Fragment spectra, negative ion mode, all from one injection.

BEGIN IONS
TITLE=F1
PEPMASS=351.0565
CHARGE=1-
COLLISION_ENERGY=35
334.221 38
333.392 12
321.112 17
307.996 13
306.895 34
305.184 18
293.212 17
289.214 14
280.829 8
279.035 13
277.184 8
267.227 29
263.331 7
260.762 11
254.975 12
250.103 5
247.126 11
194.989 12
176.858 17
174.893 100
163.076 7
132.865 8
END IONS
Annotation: Ion formula probably C12H15O12-. Another ion of the same compound would help confirm this. Much of the strong signal is not assigned to this ion. Observed at 18.3 min.

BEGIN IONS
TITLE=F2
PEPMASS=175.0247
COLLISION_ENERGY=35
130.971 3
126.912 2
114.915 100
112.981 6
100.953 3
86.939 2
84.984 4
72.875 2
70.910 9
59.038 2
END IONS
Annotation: Ion formula probably C6H7O6-. This scan alone may not settle the call. Much of the strong signal is not assigned to this ion. Observed at 18.1 min.

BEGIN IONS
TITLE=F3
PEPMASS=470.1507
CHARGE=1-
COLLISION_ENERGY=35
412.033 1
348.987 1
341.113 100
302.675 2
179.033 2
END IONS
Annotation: Formula candidates: C28H22F2N3S- (77% of fragment height). The first would be C28H23F2N3S as [M-H]-. Observed at 18.5 min.

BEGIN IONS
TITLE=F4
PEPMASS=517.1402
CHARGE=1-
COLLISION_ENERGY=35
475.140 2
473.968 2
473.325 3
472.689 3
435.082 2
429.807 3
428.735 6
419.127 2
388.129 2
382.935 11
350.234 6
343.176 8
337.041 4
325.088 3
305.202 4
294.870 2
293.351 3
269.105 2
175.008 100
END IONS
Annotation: Ion formula probably C18H29O17-. This scan alone may not settle the call. Much of the strong signal is not assigned to this ion. Observed at 17.9 min.

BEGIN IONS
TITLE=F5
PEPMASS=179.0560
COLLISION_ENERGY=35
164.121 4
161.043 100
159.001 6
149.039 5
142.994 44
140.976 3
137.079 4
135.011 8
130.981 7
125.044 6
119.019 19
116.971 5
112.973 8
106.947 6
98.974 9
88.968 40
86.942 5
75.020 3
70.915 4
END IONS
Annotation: C6H11O6-; most likely C6H12O6 as [M-H]-. No structure assigned. Much of the strong signal is not assigned to this ion. Observed at 18.2 min.

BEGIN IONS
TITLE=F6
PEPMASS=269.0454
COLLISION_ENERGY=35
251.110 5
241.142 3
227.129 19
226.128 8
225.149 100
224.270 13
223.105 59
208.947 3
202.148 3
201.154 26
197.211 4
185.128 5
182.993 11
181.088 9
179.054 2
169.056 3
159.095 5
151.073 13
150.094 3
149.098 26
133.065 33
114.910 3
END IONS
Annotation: Ion formula probably C15H9O5-. Much of the strong signal is not assigned to this ion. Observed at 18.0 min.

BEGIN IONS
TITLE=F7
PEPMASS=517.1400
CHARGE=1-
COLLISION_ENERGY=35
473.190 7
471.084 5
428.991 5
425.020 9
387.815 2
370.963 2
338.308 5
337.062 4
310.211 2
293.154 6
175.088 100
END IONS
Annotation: Formula candidates: C23H25N4O8S- (47% of fragment height). Observed at 18.3 min.

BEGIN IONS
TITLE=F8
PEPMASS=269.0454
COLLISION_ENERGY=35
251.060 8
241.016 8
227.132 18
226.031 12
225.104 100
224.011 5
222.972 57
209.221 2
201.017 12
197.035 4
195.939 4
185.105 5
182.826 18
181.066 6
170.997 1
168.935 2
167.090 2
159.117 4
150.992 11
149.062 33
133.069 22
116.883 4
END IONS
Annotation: Ion formula probably C15H9O5-. Much of the strong signal is not assigned to this ion. Observed at 18.4 min.

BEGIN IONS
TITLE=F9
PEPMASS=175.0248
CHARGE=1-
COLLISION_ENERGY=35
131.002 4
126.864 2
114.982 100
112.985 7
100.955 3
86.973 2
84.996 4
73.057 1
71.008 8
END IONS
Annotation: Ion formula probably C6H7O6-. This scan alone may not settle the call. Much of the strong signal is not assigned to this ion. Observed at 18.5 min.

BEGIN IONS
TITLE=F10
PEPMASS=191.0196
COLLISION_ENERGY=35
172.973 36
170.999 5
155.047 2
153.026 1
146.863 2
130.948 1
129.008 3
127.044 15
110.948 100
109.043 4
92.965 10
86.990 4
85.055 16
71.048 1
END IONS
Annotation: Ion formula probably C6H7O7-. This scan alone may not settle the call. Much of the strong signal is not assigned to this ion. The spectrum may be mixed. Observed at 18.1 min.

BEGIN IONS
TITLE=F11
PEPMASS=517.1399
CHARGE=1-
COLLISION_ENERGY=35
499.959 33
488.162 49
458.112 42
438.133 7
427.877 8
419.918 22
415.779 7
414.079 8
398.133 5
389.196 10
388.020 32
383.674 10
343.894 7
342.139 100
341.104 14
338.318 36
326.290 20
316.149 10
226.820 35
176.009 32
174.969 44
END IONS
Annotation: Ion formula probably C18H29O17-. This scan alone may not settle the call. Much of the strong signal is not assigned to this ion. Observed at 18.5 min.

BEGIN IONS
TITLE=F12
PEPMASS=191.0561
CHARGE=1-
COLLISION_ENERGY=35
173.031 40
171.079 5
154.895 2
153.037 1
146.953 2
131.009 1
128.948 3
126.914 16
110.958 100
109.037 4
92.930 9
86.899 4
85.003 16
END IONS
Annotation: Ion formula probably C7H11O6-. This scan alone may not settle the call. Much of the strong signal is not assigned to this ion. The spectrum may be mixed. Observed at 17.9 min.

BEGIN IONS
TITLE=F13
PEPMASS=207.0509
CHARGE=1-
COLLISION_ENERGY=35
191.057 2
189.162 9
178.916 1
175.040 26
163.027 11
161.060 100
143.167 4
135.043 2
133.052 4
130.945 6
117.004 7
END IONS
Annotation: Ion formula probably C7H11O7-. This scan alone may not settle the call. Much of the strong signal is not assigned to this ion. Observed at 17.9 min.

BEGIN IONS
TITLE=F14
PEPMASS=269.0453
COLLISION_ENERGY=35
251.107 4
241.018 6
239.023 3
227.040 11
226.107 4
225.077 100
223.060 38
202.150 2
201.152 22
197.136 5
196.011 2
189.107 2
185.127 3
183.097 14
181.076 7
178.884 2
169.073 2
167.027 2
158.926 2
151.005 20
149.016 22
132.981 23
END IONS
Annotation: Ion formula C15H9O5-; adduct and structure open. This scan alone may not settle the call. Much of the strong signal is not assigned to this ion. Observed at 18.5 min.

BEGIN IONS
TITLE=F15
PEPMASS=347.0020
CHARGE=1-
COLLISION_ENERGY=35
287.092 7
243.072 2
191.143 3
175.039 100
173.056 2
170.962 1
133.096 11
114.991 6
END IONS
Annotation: Reads as inorganic or metal-containing ion. This scan alone may not settle the call. Observed at 18.0 min.

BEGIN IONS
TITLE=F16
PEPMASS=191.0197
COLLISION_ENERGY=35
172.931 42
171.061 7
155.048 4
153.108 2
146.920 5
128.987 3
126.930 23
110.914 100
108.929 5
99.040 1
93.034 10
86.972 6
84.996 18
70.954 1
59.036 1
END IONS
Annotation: Ion formula probably C6H7O7-. Much of the strong signal is not assigned to this ion. The spectrum may be mixed. Observed at 18.1 min.

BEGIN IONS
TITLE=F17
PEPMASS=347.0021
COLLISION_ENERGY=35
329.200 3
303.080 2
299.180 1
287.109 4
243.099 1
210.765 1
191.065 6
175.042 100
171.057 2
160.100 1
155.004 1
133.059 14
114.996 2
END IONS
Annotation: Reads as inorganic or metal-containing ion. This scan alone may not settle the call. Observed at 18.1 min.

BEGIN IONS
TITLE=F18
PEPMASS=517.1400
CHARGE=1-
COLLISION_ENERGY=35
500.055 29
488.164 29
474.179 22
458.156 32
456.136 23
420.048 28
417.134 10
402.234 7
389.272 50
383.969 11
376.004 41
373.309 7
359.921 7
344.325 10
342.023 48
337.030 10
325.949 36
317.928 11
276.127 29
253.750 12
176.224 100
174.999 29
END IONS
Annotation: Ion formula probably C18H29O17-. This scan alone may not settle the call. Much of the strong signal is not assigned to this ion. Observed at 18.3 min.

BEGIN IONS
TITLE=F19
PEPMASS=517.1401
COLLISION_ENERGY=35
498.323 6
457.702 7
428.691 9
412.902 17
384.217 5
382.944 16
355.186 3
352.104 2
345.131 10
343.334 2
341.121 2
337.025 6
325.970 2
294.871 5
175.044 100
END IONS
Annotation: Ion formula probably C18H29O17-. This scan alone may not settle the call. Much of the strong signal is not assigned to this ion. Observed at 17.8 min.

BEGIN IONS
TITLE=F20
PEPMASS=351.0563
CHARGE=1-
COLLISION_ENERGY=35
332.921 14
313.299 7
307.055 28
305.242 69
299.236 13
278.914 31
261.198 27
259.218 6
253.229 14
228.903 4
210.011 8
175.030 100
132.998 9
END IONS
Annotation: Ion formula probably C12H15O12-. Another ion of the same compound would help confirm this. Much of the strong signal is not assigned to this ion. Observed at 18.5 min.

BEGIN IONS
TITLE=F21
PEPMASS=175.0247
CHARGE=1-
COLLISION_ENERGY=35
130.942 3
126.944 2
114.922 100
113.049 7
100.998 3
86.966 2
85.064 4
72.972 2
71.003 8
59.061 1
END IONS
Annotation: Ion formula probably C6H7O6-. Much of the strong signal is not assigned to this ion. Observed at 18.1 min.

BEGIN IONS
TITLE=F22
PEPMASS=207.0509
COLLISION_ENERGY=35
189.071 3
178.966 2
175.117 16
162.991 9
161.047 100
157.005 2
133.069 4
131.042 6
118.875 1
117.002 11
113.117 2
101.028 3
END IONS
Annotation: Ion formula probably C7H11O7-. This scan alone may not settle the call. Observed at 18.3 min.

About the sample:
Listed for the study as a whole: Petroselinum crispum, blank sample
Instrument: LTQ-FT (Thermo Fisher Scientific)
Sample metadata: tissue: shoot; treatment: greenhouse grown; organism: Petroselinum crispum; cultivar: Paramount
Project: LC-MS analysis of parsley
